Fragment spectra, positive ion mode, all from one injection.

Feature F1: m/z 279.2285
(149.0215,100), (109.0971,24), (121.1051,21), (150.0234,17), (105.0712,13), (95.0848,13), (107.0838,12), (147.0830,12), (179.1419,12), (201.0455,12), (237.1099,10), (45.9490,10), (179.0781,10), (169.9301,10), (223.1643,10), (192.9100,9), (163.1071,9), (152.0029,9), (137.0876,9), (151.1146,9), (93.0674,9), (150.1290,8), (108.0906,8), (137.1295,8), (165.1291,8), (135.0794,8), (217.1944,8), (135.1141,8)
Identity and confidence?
Composition C18H31O2+; not identified further. A better scan would help confirm this. Much of the strong signal is not assigned to this ion. Elutes at 624 s.

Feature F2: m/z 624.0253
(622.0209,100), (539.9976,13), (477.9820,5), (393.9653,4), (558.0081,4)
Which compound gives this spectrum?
Reads as inorganic or metal-containing ion. A better scan would help confirm this. Confidence 0.61. Elutes at 619 s.

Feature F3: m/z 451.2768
(169.0233,100) "C4H10O5P+", (339.2852,83) "C21H39O3+ loss of CH5O4P", (112.9981,63) "CH6O4P+", (340.2888,22), (135.1138,11), (187.0336,11) "C4H12O6P+", (341.2957,8), (107.0836,6) "C8H11+", (170.0260,5), (265.2495,5) "C18H33O+ loss of C4H11O6P", (149.1297,4) "C11H17+", (94.9864,4), (247.2386,3), (109.0997,3)
Which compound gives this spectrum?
Tentatively CCCCCCCCC=CCCCCCCCC(=O)OCC(O)COP(=O)(O)OC or a related isomer (C22H43O7P, [M+H]+). Class: Glycerophospholipids. Confidence 0.52. Elutes at 624 s.
Ranked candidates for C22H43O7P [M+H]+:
- 52% CCCCCCCCC=CCCCCCCCC(=O)OCC(O)COP(=O)(O)OC
- 8% CCCCCCCCC=CCCCCCCCC(=O)OC(CO)COP(=O)(O)OC
- 40% none of these

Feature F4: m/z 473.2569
(473.2567,100) "precursor", (339.2823,52), (134.9800,37) "CH5NaO4P+", (340.2838,17), (209.0161,14) "C4H11NaO6P+", (379.2749,11), (455.2410,10), (169.0211,9), (341.2878,9), (149.1290,6), (471.2385,6), (313.2700,6) "C19H37O3+ loss of C3H6NaO4P", (139.1100,4), (176.9907,4) "C3H7NaO5P+", (135.1122,4), (109.0979,4), (441.2282,4), (356.4110,4), (187.0342,4), (88.9015,3), (125.1024,3), (280.9528,3), (337.2657,3), (123.1146,3), (458.2164,3), (284.9706,3), (333.4035,3), (97.0984,3)
What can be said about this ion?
C22H43NaO7P+; most likely C22H43O7P as [M+Na]+. No structure assigned. Class: Glycerophospholipids. A better scan would help confirm this. Confidence 0.81. Elutes at 619 s.
Ranked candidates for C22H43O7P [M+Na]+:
- 42% CCCCCCCCC=CCCCCCCCC(=O)OCC(O)COP(=O)(O)OC
- 12% CCCCCCCCC=CCCCCCCCC(=O)OC(CO)COP(=O)(O)OC
- 3% (2-methoxy-3-phosphonooxypropyl) (Z)-octadec-9-enoate, CCCCCCCCC=CCCCCCCCC(=O)OCC(COP(=O)(O)O)OC
- 43% none of these

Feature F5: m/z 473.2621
(473.2633,100) "precursor", (339.2886,64) "C21H39O3+ loss of CH4NaO4P", (134.9811,44) "CH5NaO4P+", (340.2887,15), (313.2722,15) "C19H37O3+ loss of C3H6NaO4P", (112.9988,14), (379.2829,14) "C21H40NaO4+ loss of CH3O3P", (169.0223,13), (455.2500,13) "C22H41NaO6P+ loss of H2O", (121.1031,11), (135.1185,11), (363.2874,10) "C21H40NaO3+ loss of CH3O4P", (471.2464,9), (343.1396,8), (107.0872,7), (438.2324,7), (187.1434,7), (243.0124,7), (345.2838,7), (137.1328,7) "C10H17+", (183.0408,7), (93.0700,6) "C7H9+", (457.2521,6), (163.1566,6), (169.9962,6), (177.1640,6) "C13H21+", (259.1826,6), (404.7694,6)
What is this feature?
Tentatively CCCCCCCCC=CCCCCCCCC(=O)OCC(O)COP(=O)(O)OC or a related isomer (C22H43O7P, [M+Na]+). Class: Glycerophospholipids. A better scan would help confirm this. Confidence 0.51. Elutes at 611 s.
Ranked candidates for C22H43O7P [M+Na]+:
- 51% CCCCCCCCC=CCCCCCCCC(=O)OCC(O)COP(=O)(O)OC
- 5% CCCCCCCCC=CCCCCCCCC(=O)OC(CO)COP(=O)(O)OC
- 3% (2-methoxy-3-phosphonooxypropyl) (Z)-octadec-9-enoate, CCCCCCCCC=CCCCCCCCC(=O)OCC(COP(=O)(O)O)OC
- 41% none of these

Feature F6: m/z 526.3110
(341.3023,100) "C21H41O3+ loss of C3H8NO6P", (342.3095,36), (155.0093,18) "C3H8O5P+", (98.9826,15) "H4O4P+", (354.2937,14), (184.0717,13) "C5H15NO4P+", (155.0286,12), (199.0251,12), (314.2689,12) "C18H36NO3+", (143.0024,11), (443.1860,11), (483.4137,11), (423.1494,11), (341.3635,11), (229.9269,10), (140.8945,10), (185.8811,10), (104.1092,10), (242.9912,10), (477.2143,10), (173.0189,10) "C3H10O6P+", (198.0336,10), (217.1932,10) "C16H25+", (500.2047,10), (169.0277,10), (203.8835,10), (268.9958,10), (136.0572,9)
Annotation?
A weak lead: LPS 18:0, C24H48NO9P, [M+H]+. Confidence 0.59. Elutes at 646 s.

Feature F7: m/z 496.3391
(322.3454,100) "C22H44N+ loss of C2H7O7P", (169.0257,96), (339.2884,74) "C21H39O3+ loss of C3H12NO4P", (156.9623,55), (323.3485,43), (112.9972,38), (184.0714,30) "C5H15NO4P+", (340.3560,26) "C22H46NO+ loss of C2H5O6P", (463.2217,24), (340.2914,21), (124.9360,20), (341.3662,16), (187.0339,14) "C4H12O6P+", (341.2993,13) "C21H41O3+ loss of C3H10NO4P", (155.0094,12) "C3H8O5P+", (265.2469,11), (104.1049,11) "C5H14NO+", (230.9963,11), (420.3243,11) "C22H47NO4P+ loss of C2H4O3", (464.2228,11), (494.3552,10), (142.0222,9), (143.0337,9) "C6H7O4+", (110.0949,9) "C7H12N+", (170.0246,9), (185.0769,8), (123.1130,8), (140.0651,8)
Annotation?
Ion formula probably C24H51NO7P+. The call may need more than this one scan. Confidence 0.69. Elutes at 622 s.

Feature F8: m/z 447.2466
(169.0244,100), (339.2877,92) "C19H40NaO3+ loss of CHO4P", (112.9997,67), (313.2739,25) "C19H37O3+ loss of CH4NaO4P", (447.2459,23) "precursor", (187.0337,14), (134.9816,13), (209.0174,12), (337.2760,10), (121.0987,10), (95.0836,9), (135.1152,8), (353.2607,7) "C19H38NaO4+ loss of CH3O3P", (94.9860,7), (139.0132,7), (265.2483,6), (369.2954,6), (159.0090,5), (204.1334,5), (195.1794,5), (341.1740,5), (139.1046,5), (149.1294,5), (321.7831,5), (332.2942,5), (257.2487,5), (338.2760,5), (49.0772,5)
Best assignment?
Ion formula probably C20H41NaO7P+. The call may need more than this one scan. Confidence 0.67. Elutes at 629 s.
Ranked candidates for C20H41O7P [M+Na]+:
- 39% CCCCCCCCCCCCCCCC(=O)OCC(O)COP(=O)(O)OC
- 61% none of these

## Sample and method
Organism or sample type: Homo sapiens
MS platform: maXis
Study design: Human gastrointestinal mucosal biopsies and stool were profiled by untargeted LC-MS metabolomics. Aqueous and organic extraction fractions were measured separately.
Preparation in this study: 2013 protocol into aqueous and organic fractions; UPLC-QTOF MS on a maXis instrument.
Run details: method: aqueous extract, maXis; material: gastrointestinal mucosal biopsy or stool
Study: Human dataset
